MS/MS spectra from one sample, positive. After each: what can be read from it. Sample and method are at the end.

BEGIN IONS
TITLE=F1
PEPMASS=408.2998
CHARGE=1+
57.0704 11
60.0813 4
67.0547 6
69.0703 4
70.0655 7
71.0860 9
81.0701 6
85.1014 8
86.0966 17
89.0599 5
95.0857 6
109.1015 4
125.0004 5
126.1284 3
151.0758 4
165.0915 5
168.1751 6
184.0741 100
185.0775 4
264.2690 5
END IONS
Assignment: Small ions: 168.1751 C11H22N+, 95.0857 C7H11+, 86.0966 C5H12N+, 85.1014 C6H13+, 81.0701 C6H9+, 71.0860 C5H11+, 70.0655 C4H8N+, 67.0547 C5H7+, 57.0704 C4H9+. tR 5.8 min.

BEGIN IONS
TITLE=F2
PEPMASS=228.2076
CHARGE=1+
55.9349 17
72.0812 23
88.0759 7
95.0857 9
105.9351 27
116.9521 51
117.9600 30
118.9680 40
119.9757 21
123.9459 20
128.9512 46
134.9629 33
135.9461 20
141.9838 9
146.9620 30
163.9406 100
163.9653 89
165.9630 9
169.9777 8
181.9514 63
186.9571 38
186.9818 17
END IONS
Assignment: Reads as inorganic or metal-containing ion. tR 3.0 min.

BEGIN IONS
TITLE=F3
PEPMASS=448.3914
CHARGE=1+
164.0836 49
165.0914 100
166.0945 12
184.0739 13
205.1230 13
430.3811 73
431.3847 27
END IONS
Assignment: Candidate ion formulas, none certain: C27H50N3O2+ (score 0.87, explains 63%). The first would be C27H49N3O2 as [M+H]+. Under C27H50N3O2+: fragments: 430.3811 C27H48N3O+, 205.1230 C13H17O2+, 165.0914 C10H13O2+. Mass differences fit H2O to 430.3811. tR 6.4 min.

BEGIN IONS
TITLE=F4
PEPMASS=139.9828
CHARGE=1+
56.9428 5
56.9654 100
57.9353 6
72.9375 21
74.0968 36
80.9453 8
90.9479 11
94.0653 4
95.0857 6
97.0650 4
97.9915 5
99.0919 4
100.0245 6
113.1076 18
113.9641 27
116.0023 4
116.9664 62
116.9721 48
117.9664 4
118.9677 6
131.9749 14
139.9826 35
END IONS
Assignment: Reads as inorganic or metal-containing ion. tR 8.9 min.

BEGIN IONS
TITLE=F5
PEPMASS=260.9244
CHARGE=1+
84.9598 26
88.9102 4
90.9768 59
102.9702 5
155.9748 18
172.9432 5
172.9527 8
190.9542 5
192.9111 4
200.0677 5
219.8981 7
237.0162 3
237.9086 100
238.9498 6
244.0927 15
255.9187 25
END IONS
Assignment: Reads as inorganic or metal-containing ion. tR 8.8 min.

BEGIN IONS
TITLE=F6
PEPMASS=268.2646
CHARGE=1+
55.0548 13 C4H7+
57.0705 19 C4H9+
60.0449 14 C2H6NO+
69.0702 34 C5H9+
71.0859 13 C5H11+
73.0288 3
83.0858 34 C6H11+
85.1013 4 C6H13+
95.0858 3 C7H11+
97.1014 20 C7H13+
111.1172 14 C8H15+
115.0288 3
117.9595 3
125.1329 4 C9H17+
139.1486 3 C10H19+
145.0308 2
183.2191 2
205.8807 3
214.0838 2
226.2531 40 C15H32N+
227.2563 15
268.2639 100 precursor
END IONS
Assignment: Tentative composition C17H34NO+. tR 6.7 min.

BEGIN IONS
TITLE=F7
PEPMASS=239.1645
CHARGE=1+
55.0548 6 C4H7+
69.0703 12 C5H9+
81.0701 6 C6H9+
95.0857 10 C7H11+
97.1015 8 C7H13+
105.0702 12 C8H9+
109.1014 6 C8H13+
119.0860 24 C9H11+
123.0806 8 C8H11O+
133.1017 10 C10H13+
147.0809 7
151.0758 16 C9H11O2+
165.0915 8 C10H13O2+
175.1487 31 C13H19+
178.1232 43
179.1265 15
193.1596 74 C13H21O+
194.1629 11
198.2225 8
203.1437 7 C14H19O+
221.1540 100 C14H21O2+
222.1574 18
END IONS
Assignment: [M+H]+ of C14H22O3; best candidate, uncertain: 3,4-Dimethyl-5-pentyl-2-furanpropanoic acid, CCCCCc1oc(CCC(=O)O)c(C)c1C. tR 4.1 min.
Chance of each structure for C14H22O3 [M+H]+: 0.55 3,4-Dimethyl-5-pentyl-2-furanpropanoic acid, CCCCCc1oc(CCC(=O)O)c(C)c1C; 0.45 something else

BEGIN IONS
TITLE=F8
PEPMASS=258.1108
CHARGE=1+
58.0658 8 C3H8N+
61.0071 6
63.0870 6
69.0702 8 C5H9+
73.9872 6 CNO3+
80.9482 15
81.0702 7 C6H9+
83.0859 6 C6H11+
86.0966 8 C5H12N+
91.9664 6
104.1073 100 C5H14NO+
115.9506 6
146.8994 6
155.9751 10
172.9529 11
195.9603 8
195.9687 22
213.1645 12
224.9525 9
231.8299 8
242.8896 6
258.1109 27 precursor
END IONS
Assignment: Tentative composition C8H21NO6P+. tR 4.3 min.

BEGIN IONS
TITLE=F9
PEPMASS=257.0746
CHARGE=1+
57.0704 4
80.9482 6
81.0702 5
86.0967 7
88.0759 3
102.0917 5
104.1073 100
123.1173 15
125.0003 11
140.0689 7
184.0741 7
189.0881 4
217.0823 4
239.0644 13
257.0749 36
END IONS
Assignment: Candidate ion formulas, none certain: C8H14N2NaO6+ (score 0.68, explains 83%). The first would be C8H14N2O6 as [M+Na]+. Under C8H14N2NaO6+: peaks explained: 239.0644 C8H12N2NaO5+, 189.0881 C7H13N2O4+, 140.0689 C5H11NNaO2+, 104.1073 C5H14NO+, 102.0917 C5H12NO+, 86.0967 C5H12N+, 81.0702 C6H9+. Mass differences fit H2O to 239.0644. tR 2.2 min.

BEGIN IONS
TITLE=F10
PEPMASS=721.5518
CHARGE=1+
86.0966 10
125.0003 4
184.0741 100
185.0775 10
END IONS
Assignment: Candidate ion formulas, none certain: C38H78N2O8P+ (score 0.48, explains 89%). Small ions: 86.0966 C5H12N+. tR 6.4 min.

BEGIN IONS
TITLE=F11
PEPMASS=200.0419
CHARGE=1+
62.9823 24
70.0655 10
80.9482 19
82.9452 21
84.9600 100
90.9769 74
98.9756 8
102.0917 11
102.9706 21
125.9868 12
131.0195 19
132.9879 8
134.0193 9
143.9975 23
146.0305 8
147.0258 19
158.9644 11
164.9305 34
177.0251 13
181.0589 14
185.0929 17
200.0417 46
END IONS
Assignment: No confident match or formula. tR 0.3 min.

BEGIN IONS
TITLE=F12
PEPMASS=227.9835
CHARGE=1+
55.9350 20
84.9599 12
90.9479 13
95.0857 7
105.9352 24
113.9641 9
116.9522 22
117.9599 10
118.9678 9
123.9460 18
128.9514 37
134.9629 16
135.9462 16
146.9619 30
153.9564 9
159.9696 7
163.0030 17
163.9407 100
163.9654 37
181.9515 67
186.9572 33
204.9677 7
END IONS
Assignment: Reads as inorganic or metal-containing ion. tR 0.2 min.

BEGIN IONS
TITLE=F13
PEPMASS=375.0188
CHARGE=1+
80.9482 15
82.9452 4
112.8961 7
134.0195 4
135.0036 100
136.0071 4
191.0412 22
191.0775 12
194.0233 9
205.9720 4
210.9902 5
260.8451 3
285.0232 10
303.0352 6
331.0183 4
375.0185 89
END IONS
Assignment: Unassigned. tR 0.3 min.

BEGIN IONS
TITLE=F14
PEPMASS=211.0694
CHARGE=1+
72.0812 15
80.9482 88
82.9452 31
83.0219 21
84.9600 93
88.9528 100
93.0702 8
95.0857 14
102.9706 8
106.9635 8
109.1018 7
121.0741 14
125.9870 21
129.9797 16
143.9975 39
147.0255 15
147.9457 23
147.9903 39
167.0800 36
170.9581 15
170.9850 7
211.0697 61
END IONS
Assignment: The ion is C7H12N2NaO4+. This ion alone may not settle the call. Some main peaks are unassigned, so the spectrum may be mixed. tR 0.8 min.

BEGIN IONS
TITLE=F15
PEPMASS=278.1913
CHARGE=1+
57.0704 7 C4H9+
67.0547 5 C5H7+
80.9482 59
81.0702 5 C6H9+
84.0811 12 C5H10N+
90.9769 21
91.0545 35 C7H7+
92.0578 4
104.1074 23
105.0703 37 C8H9+
117.0704 21 C9H9+
118.0735 4
121.1018 5 C9H13+
149.0237 41
191.0864 15 C15H11+
205.1015 5 C16H13+
213.9232 7
218.1091 7 C17H14+•
221.0189 25
233.1332 47 C18H17+
234.1370 4
278.1909 100 precursor
END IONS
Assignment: The ion is C20H24N+. Class: Dibenzocycloheptenes. tR 3.1 min.

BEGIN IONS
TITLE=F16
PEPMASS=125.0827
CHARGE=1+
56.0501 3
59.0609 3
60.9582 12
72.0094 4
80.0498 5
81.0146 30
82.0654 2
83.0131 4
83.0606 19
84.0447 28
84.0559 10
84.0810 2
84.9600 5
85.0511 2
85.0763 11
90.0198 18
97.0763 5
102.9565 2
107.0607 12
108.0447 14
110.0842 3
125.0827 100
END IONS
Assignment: Tentative composition C5H9N4+. Possibly formed in the source. tR 7.7 min.

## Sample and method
Species: Mus musculus
Mass spectrometer: Q Exactive
Preparation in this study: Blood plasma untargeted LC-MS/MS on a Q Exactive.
Sample metadata: material: blood plasma; time: 10 weeks
Study: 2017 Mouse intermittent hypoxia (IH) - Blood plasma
